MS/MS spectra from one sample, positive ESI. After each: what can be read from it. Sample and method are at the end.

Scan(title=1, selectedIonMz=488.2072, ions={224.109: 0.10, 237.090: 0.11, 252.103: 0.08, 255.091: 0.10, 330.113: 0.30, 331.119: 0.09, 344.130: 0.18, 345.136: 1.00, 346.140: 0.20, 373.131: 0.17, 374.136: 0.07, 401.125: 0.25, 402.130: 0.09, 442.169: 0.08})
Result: Best ion formula, uncertain: C29H30NO6+. Estimated probability 0.63. tR 6.1 min.

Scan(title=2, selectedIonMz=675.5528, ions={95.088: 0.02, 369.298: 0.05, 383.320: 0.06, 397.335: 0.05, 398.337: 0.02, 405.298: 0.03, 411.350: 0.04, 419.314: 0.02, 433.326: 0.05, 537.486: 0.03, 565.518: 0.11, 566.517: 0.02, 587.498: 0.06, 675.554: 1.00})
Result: Fragment formulas: 565.518 C34H70NaO4+, 405.298 C23H42NaO4+, 369.298 C20H42NaO4+. Ion C40H76NaO6+, likely [M+Na]+ of C40H76O6; structure open. Estimated probability 0.89. tR 13.1 min.

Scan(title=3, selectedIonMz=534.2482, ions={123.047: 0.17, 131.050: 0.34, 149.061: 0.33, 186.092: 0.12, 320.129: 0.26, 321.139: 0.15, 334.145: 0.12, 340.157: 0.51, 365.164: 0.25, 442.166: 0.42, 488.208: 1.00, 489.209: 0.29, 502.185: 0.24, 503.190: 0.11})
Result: Losses from the precursor: C2H6O to 488.208. Best ion formula, uncertain: C31H36NO7+. Estimated probability 0.53. tR 5.9 min.

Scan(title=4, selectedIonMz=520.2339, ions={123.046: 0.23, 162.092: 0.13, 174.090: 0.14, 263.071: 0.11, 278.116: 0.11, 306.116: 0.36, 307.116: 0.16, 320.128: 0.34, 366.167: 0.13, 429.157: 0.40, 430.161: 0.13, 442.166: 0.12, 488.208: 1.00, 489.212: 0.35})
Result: Losses from the precursor: CH4O to 488.208. tR 6.1 min.

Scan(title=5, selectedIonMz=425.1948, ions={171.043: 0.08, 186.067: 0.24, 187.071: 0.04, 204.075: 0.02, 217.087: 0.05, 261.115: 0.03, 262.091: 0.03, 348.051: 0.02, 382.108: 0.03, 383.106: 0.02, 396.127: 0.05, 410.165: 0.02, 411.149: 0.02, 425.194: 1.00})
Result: Unassigned. tR 6.5 min.

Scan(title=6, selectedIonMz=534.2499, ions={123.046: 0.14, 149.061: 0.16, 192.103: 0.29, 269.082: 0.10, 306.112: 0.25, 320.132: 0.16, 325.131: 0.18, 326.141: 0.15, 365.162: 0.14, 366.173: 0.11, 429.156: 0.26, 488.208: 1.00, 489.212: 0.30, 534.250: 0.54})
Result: Losses from the precursor: C2H6O to 488.208. Best ion formula, uncertain: C31H36NO7+. Estimated probability 0.70. tR 6.4 min.

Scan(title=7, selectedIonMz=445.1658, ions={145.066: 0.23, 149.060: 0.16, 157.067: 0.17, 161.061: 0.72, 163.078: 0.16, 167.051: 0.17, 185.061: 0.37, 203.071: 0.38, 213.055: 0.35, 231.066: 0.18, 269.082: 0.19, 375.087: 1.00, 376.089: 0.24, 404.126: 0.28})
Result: Candidate ion formulas, none certain: C27H25O6+, score 0.26. tR 5.9 min.

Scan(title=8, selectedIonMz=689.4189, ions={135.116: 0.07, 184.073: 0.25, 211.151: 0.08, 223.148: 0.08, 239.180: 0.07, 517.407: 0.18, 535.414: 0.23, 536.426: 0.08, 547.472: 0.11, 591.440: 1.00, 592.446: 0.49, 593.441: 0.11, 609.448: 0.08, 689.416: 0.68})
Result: A weak lead: PA 34:5, C37H63O8P, [M+Na]+. Estimated probability 0.51. tR 7.9 min.

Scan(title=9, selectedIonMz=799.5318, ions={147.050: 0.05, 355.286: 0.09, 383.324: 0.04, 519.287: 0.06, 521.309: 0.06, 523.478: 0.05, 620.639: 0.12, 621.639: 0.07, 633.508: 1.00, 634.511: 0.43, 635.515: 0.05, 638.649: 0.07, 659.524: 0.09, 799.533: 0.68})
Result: Best ion formula, uncertain: C45H77NaO8P+. This ion alone may not settle the call. Estimated probability 0.58. tR 10.4 min.

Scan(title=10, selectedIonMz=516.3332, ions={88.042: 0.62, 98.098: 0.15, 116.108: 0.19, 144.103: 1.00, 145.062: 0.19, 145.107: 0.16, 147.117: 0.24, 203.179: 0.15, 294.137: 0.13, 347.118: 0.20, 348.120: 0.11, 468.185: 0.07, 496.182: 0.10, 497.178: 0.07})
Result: By mass alone: 98.098 C6H12N+. tR 5.8 min.

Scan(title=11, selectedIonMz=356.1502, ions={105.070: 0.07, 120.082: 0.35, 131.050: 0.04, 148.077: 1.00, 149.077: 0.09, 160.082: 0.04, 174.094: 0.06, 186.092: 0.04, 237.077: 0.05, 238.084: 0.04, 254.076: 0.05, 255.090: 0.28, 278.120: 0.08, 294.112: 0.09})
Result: Ion C20H22NO5+, likely [M+H]+ of C20H21NO5; structure open. Estimated probability 0.71. tR 5.9 min.
Possible structures for C20H21NO5 [M+H]+ (probability): COc1ccc2c(c1OC)C(=O)OC2CC(=O)c1ccc(N(C)C)cc1, p=0.11 | something else, p=0.89

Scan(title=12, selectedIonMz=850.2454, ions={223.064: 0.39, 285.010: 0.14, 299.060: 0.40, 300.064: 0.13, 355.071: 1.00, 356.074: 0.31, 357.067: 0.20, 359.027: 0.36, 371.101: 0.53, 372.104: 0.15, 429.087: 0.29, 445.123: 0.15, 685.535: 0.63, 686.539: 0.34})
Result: Reads as siloxane background ion. Estimated probability 0.95. tR 10.9 min.

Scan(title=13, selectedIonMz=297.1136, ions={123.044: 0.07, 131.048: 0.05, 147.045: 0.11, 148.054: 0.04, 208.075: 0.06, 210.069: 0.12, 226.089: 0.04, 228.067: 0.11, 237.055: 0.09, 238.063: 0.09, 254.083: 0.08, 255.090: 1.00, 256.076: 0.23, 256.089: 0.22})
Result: Candidate ion formulas, none certain: C10H21N2O6S+, score 0.14. tR 6.2 min.

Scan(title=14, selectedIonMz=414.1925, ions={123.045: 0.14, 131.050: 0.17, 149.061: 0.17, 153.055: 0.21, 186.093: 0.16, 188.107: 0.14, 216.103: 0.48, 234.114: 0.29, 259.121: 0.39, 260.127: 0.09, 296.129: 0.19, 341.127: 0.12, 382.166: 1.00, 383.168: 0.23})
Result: Losses from the precursor: CH4O to 382.166. Peaks explained: 382.166 C22H24NO5+, 259.121 C12H19O6+, 234.114 C13H16NO3+, 216.103 C13H14NO2+. Ion C23H28NO6+, likely [M+H]+ of C23H27NO6; structure open. Estimated probability 0.83. tR 5.7 min.

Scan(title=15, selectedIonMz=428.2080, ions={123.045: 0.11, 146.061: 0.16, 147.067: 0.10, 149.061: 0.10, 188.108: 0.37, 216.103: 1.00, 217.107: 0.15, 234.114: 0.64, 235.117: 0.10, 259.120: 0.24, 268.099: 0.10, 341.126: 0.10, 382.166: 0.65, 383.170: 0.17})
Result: Losses from the precursor: C2H6O to 382.166. Assigned ions: 382.166 C22H24NO5+, 234.114 C13H16NO3+, 216.103 C13H14NO2+. Ion C24H30NO6+, likely [M+H]+ of C24H29NO6; structure open. Estimated probability 0.79. tR 6.0 min.

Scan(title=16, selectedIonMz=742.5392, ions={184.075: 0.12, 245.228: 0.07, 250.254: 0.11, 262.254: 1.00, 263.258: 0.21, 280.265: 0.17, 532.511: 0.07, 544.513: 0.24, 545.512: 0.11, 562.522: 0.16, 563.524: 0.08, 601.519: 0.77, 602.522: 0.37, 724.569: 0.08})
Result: Losses from the precursor: C2H8NO4P to 601.519. Best ion formula, uncertain: C41H77NO8P+. Estimated probability 0.84. tR 10.5 min.

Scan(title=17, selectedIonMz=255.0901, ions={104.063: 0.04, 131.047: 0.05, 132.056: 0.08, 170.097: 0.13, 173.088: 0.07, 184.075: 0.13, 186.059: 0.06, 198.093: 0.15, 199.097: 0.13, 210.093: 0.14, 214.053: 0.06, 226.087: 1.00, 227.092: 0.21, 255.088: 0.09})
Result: Reads as calcium adduct ion (CaC9H17N3O3+). Estimated probability 0.66. tR 5.7 min.

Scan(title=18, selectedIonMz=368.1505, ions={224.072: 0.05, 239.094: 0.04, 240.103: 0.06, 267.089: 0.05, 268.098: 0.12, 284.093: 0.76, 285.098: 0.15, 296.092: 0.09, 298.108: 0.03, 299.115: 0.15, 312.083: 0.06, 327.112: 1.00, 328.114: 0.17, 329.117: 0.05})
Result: Candidate ion formulas, none certain: C21H22NO5+, score 0.83. The first would be C21H21NO5 as [M+H]+. Under C21H22NO5+: main product ions: 284.093 C16H14NO4+, 268.098 C16H14NO3+. tR 6.0 min.

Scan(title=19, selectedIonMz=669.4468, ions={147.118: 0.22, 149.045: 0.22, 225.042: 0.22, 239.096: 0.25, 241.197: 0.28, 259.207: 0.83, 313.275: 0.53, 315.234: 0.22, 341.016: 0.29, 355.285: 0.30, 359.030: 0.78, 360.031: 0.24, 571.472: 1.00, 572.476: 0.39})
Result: Losses from the precursor: H3PO4 to 571.472. Main product ions: 355.285 C21H39O4+, 313.275 C19H37O3+, 259.207 C18H27O+, 241.197 C18H25+. Best ion formula, uncertain: C37H66O8P+. Class: Glycerophospholipids. Estimated probability 0.76. tR 10.0 min.

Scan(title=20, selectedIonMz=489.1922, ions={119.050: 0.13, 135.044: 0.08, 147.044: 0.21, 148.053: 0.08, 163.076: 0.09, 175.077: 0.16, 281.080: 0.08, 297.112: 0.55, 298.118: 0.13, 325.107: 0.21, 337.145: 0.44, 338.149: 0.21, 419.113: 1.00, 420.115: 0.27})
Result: Candidate ion formulas, none certain: C22H34O10P+, score 0.45; C21H33N2O9S+, score 0.09. tR 6.8 min.

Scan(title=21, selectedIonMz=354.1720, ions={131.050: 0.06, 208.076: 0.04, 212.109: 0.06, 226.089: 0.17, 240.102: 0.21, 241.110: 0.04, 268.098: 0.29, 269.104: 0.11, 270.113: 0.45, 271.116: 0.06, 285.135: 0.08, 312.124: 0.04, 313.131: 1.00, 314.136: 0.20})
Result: Main product ions: 270.113 C16H16NO3+, 268.098 C16H14NO3+, 240.102 C15H14NO2+. Best ion formula, uncertain: C21H24NO4+. Estimated probability 0.78. tR 6.6 min.

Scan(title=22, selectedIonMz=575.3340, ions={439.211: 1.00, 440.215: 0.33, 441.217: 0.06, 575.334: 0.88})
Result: Best ion formula, uncertain: C34H48NaO6+. Estimated probability 0.76. tR 8.8 min.

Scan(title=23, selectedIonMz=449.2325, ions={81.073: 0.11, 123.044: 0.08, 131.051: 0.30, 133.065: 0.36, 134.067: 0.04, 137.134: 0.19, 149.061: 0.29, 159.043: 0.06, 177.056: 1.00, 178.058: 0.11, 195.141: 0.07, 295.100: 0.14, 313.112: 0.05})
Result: By mass alone: 137.134 C10H17+. Candidate ion formulas, none certain: C20H37N2O7S+, score 0.21. tR 7.2 min.

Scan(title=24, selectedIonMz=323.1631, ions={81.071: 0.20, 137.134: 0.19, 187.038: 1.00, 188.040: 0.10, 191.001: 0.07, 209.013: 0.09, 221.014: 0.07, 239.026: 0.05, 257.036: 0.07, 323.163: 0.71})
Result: Ion C19H24NaO3+, likely [M+Na]+ of C19H24O3; structure open. Estimated probability 0.73. tR 7.4 min.
Possible structures for C19H24O3 [M+Na]+ (probability): CC12CCC(C(OC(=O)C=Cc3ccc(O)cc3)C1)C2(C)C, p=0.20 | something else, p=0.80

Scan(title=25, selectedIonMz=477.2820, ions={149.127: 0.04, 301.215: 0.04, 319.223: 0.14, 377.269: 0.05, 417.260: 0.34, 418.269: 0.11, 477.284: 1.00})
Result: Candidate ion formulas, none certain: C22H41N2O9+, score 0.23. tR 7.9 min.

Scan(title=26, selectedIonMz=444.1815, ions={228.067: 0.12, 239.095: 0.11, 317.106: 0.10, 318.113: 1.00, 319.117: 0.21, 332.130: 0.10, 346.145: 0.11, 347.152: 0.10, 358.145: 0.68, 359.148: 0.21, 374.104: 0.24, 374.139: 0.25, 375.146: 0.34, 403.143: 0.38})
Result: Candidate ion formulas, none certain: C19H30N3O7S+, score 0.17. tR 6.1 min.

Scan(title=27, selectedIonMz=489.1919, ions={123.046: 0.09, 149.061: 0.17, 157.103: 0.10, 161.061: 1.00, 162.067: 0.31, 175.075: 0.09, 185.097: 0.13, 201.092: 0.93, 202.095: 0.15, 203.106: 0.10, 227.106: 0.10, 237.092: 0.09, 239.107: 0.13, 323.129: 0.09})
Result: Best ion formula, uncertain: C29H29O7+. Estimated probability 0.60. tR 7.8 min.

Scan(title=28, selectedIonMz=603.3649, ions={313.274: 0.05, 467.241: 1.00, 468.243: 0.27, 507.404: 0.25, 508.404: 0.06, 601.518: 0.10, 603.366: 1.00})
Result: Candidate ion formulas, none certain: C31H56O9P+, score 0.10. tR 9.7 min.

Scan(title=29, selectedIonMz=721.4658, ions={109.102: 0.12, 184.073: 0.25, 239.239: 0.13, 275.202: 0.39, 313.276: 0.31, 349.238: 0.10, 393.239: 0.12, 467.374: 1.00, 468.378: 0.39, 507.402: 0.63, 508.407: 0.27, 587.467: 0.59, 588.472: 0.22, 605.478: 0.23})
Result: By mass alone: 109.102 C8H13+. tR 8.3 min.

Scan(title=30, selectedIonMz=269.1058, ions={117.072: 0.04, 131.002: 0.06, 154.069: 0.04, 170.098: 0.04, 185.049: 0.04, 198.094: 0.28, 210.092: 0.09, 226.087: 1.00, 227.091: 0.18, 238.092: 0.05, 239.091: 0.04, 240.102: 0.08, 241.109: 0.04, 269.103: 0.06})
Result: Reads as metal adduct ion. Estimated probability 0.55. tR 6.6 min.

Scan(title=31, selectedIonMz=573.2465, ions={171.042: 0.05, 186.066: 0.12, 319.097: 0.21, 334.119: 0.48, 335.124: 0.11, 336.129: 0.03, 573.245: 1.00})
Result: Best ion formula, uncertain: C32H38NaO8+. Estimated probability 0.57. tR 7.1 min.

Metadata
Source given for the study: food metagenome
MS platform: maXis
Sample metadata: extract: ethanol-water (19:1); material: Betel_nut_leaf; food category: food_source_plant; setting: solid material, frozen; method: C18 reverse phase UHPLC, ESI positive, Bruker maXis impact HD
Dataset: GFOP - Food - Beverage - Data set 1
